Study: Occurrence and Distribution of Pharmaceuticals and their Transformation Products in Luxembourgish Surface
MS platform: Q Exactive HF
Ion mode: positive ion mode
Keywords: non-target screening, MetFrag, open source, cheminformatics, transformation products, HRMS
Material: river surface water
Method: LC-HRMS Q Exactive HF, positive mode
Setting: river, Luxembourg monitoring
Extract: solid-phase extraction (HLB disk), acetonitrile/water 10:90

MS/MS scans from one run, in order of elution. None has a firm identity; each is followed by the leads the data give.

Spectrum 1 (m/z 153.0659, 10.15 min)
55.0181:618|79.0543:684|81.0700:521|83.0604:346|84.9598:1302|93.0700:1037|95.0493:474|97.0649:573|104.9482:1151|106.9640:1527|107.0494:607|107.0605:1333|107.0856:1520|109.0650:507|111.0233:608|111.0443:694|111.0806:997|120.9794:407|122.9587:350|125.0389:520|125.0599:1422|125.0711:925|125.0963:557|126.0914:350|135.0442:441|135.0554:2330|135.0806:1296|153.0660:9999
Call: C7H9N2O2+; most likely C7H8N2O2 as [M+H]+. No structure assigned.

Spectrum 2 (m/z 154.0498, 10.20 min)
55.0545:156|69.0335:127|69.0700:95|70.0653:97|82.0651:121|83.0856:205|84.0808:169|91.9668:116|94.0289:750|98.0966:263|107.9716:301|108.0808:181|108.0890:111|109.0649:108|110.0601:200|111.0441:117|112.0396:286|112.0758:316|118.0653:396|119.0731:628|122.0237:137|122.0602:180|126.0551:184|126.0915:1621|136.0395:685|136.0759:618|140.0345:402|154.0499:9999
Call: C7H8NO3+; most likely C7H7NO3 as [M+H]+. No structure assigned.

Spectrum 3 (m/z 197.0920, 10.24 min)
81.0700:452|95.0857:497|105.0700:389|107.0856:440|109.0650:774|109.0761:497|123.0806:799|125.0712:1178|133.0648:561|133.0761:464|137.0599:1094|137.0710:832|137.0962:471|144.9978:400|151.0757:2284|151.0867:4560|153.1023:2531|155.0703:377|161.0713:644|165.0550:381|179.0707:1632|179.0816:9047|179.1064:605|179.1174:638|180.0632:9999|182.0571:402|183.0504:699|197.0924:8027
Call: Mass differences fit H2O to 179.0816, CO2 to 153.1023, CH2O2 to 151.0867. No formula scored well. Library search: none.

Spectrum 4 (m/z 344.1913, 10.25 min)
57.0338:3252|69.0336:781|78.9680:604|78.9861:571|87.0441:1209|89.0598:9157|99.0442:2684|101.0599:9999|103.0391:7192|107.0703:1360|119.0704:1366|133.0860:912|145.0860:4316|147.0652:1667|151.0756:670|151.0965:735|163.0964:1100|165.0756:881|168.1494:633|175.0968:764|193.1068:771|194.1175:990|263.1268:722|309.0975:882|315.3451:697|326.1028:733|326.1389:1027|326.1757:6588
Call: Candidate ion formulas, none certain: C13H30NO9+ 0.52. Assuming C13H30NO9+: fragment formulas: 194.1175 C11H16NO2+, 193.1068 C8H17O5+, 175.0968 C8H15O4+, 165.0756 C6H13O5+, 163.0964 C7H15O4+, 151.0965 C6H15O4+, 151.0756 C9H11O2+, 147.0652 C6H11O4+, 145.0860 C7H13O3+, 133.0860 C6H13O3+, 119.0704 C5H11O3+, 107.0703 C4H11O3+, 103.0391 C4H7O3+, 101.0599 C5H9O2+, 99.0442 C5H7O2+, 89.0598 C4H9O2+, 87.0441 C4H7O2+, 69.0336 C4H5O+, 57.0338 C3H5O+. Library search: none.

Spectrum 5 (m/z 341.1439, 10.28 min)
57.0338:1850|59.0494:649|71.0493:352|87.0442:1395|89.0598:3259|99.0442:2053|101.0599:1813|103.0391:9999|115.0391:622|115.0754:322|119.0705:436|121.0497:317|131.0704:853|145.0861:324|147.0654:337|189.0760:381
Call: Ion formula probably C13H25O10+. (p = 0.58).
Peak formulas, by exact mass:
- 131.0704 C6H11O3+
- 119.0705 C5H11O3+
- 115.0391 C5H7O3+
- 103.0391 C4H7O3+
- 101.0599 C5H9O2+
- 99.0442 C5H7O2+
- 89.0598 C4H9O2+
- 87.0442 C4H7O2+
- 59.0494 C3H7O+
- 57.0338 C3H5O+

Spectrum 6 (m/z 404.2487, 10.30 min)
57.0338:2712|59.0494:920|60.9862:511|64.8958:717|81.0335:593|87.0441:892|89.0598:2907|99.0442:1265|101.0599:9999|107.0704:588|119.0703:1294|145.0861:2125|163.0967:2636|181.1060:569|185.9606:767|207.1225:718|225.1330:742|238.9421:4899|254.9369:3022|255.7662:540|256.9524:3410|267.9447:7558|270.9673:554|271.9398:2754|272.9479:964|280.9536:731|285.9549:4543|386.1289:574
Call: C16H38NO10+; most likely C16H34O10 as [M+NH4]+. No structure assigned.

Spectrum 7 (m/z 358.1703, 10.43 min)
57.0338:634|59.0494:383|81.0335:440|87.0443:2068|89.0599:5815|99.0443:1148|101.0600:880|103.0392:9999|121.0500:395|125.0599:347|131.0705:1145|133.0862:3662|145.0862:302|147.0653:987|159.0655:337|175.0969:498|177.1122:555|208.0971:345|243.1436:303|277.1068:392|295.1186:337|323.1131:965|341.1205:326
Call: Candidate ion formulas, none certain: C13H28NO10+ 0.57. Assuming C13H28NO10+: assigned ions: 177.1122 C8H17O4+, 175.0969 C8H15O4+, 147.0653 C6H11O4+, 133.0862 C6H13O3+, 131.0705 C6H11O3+, 103.0392 C4H7O3+, 101.0600 C5H9O2+, 99.0443 C5H7O2+, 89.0599 C4H9O2+, 87.0443 C4H7O2+, 81.0335 C5H5O+, 57.0338 C3H5O+. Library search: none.

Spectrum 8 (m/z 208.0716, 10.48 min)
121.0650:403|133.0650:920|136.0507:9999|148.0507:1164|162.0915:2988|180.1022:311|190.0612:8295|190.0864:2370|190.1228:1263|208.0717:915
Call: [M+H]+ of C9H9N3O3, probably triazolopropionic acid, O=C(O)CCn1nc2ccccn2c1=O. (p = 0.70).
Peak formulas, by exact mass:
- 208.0717 precursor
- 190.0612 C9H8N3O2+ loss of H2O
- 148.0507 C7H6N3O+ (piece *Cn1nc2ccccn2c1=O)
- 136.0507 C6H6N3O+ (piece *n1nc2ccccn2c1=O)
- 121.0650 C8H9O+ loss of CHN3O2
Possible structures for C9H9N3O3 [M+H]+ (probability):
- 70% triazolopropionic acid, O=C(O)CCn1nc2ccccn2c1=O
- 30% other

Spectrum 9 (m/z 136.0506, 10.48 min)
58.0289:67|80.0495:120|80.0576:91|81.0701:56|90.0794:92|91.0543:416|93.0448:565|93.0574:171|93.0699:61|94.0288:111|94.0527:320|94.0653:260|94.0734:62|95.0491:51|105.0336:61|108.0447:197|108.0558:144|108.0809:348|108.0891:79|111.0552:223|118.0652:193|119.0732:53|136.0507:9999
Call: The ion is C6H6N3O+. May be an in-source fragment.

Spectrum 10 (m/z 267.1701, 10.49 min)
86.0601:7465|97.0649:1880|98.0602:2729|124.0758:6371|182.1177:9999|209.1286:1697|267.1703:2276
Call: C14H23N2O3+; most likely C14H22N2O3 as [M+H]+. No structure assigned. (p = 0.76).
Peak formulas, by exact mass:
- 267.1703 precursor
- 209.1286 C11H17N2O2+ loss of C3H6O
- 182.1177 C10H16NO2+ loss of C4H7NO
- 124.0758 C7H10NO+
- 98.0602 C5H8NO+
- 97.0649 C6H9O+
- 86.0601 C4H8NO+

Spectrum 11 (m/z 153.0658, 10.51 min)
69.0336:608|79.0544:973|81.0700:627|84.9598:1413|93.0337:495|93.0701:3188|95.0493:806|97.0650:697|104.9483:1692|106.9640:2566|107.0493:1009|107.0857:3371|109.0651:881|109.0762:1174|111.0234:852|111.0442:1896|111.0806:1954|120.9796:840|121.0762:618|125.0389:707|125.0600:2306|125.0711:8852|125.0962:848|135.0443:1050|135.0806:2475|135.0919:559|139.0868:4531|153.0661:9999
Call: C7H9N2O2+; most likely C7H8N2O2 as [M+H]+. No structure assigned.

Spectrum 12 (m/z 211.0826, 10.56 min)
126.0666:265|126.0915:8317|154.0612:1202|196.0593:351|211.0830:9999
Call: Ion formula probably C8H11N4O3+.

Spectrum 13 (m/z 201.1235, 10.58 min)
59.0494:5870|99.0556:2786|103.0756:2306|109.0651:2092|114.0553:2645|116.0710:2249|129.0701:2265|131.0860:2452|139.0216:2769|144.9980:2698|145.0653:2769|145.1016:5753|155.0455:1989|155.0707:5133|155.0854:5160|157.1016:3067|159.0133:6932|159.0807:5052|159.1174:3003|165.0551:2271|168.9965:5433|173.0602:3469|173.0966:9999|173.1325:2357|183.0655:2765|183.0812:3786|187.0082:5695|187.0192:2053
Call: Ion formula probably C9H17N2O3+.

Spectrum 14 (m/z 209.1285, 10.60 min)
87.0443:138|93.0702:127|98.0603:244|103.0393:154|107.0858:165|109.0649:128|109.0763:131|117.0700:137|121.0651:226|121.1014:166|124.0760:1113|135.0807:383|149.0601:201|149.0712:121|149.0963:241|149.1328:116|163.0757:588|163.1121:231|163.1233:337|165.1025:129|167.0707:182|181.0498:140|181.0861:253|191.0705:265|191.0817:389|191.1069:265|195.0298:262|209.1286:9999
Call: Ion formula probably C11H17N2O2+. (p = 0.87).
Peak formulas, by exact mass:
- 209.1286 precursor
- 165.1025 C9H13N2O+ loss of C2H4O
- 163.1233 C10H15N2+ loss of CH2O2
- 163.0757 C10H11O2+ loss of CH6N2
- 149.0963 C10H13O+ loss of CH4N2O
- 149.0712 C8H9N2O+ loss of C3H8O
- 149.0601 C9H9O2+ loss of C2H8N2
- 135.0807 C9H11O+ loss of C2H6N2O
- 124.0760 C7H10NO+ loss of C4H7NO
- 121.1014 C9H13+ loss of C2H4N2O2
- 121.0651 C8H9O+ loss of C3H8N2O
- 117.0700 C9H9+ loss of C2H8N2O2
- 109.0763 C6H9N2+
- 109.0649 C7H9O+
- 107.0858 C8H11+
- 98.0603 C5H8NO+
- 93.0702 C7H9+
- 87.0443 C4H7O2+

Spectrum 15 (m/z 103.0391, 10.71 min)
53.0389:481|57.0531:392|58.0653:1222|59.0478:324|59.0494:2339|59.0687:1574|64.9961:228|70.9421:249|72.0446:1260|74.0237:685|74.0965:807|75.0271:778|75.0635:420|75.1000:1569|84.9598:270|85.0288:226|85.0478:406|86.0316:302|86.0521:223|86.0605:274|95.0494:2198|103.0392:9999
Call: C4H7O3+; most likely C4H6O3 as [M+H]+. No structure assigned.

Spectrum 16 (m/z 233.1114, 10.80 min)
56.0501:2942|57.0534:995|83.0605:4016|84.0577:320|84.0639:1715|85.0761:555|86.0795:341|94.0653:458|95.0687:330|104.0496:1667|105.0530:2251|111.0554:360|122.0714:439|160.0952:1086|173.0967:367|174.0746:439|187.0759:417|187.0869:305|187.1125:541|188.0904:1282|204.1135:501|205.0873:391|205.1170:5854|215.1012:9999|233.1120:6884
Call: The ion is C12H14N3O2+. What was isolated is the M+1 isotope of that ion.

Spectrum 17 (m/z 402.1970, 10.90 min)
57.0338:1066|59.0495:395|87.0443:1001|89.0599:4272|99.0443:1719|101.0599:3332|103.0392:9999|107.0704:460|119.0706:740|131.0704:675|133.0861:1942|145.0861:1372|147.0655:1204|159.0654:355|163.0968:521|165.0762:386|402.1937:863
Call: C15H32NO11+; most likely C15H28O11 as [M+NH4]+. No structure assigned. (p = 0.80).
Peak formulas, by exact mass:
- 402.1937 precursor
- 163.0968 C7H15O4+
- 147.0655 C6H11O4+
- 145.0861 C7H13O3+
- 133.0861 C6H13O3+
- 131.0704 C6H11O3+
- 119.0706 C5H11O3+
- 107.0704 C4H11O3+
- 103.0392 C4H7O3+
- 101.0599 C5H9O2+
- 99.0443 C5H7O2+
- 89.0599 C4H9O2+
- 87.0443 C4H7O2+
- 57.0338 C3H5O+

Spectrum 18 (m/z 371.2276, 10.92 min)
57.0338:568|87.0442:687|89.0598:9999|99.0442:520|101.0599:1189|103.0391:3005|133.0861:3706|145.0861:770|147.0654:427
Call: [M+H]+ of C16H34O9; probably Octaethylene glycol, OCCOCCOCCOCCOCCOCCOCCOCCO or a near isomer. (p = 0.89).
Peak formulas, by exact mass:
- 147.0654 C6H11O4+
- 145.0861 C7H13O3+
- 133.0861 C6H13O3+
- 103.0391 C4H7O3+
- 101.0599 C5H9O2+
- 99.0442 C5H7O2+
- 89.0598 C4H9O2+
- 87.0442 C4H7O2+
- 57.0338 C3H5O+
Possible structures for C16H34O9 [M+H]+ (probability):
- 44% Octaethylene glycol, OCCOCCOCCOCCOCCOCCOCCOCCO
- 56% other

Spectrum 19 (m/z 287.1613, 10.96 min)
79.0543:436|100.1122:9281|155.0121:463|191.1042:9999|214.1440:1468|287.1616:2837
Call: [M+H]+ of C14H18N6O; best candidate, uncertain: abacavir, Nc1nc(NC2CC2)c2ncn(C3C=CC(CO)C3)c2n1. Class: Nucleoside and nucleotide analogues. (p = 0.70).
Peak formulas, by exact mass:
- 287.1616 precursor
- 191.1042 C8H11N6+ loss of C6H8O
- 100.1122 C6H14N+
- 79.0543 C6H7+
Possible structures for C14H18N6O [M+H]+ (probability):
- 70% abacavir, Nc1nc(NC2CC2)c2ncn(C3C=CC(CO)C3)c2n1
- 30% other
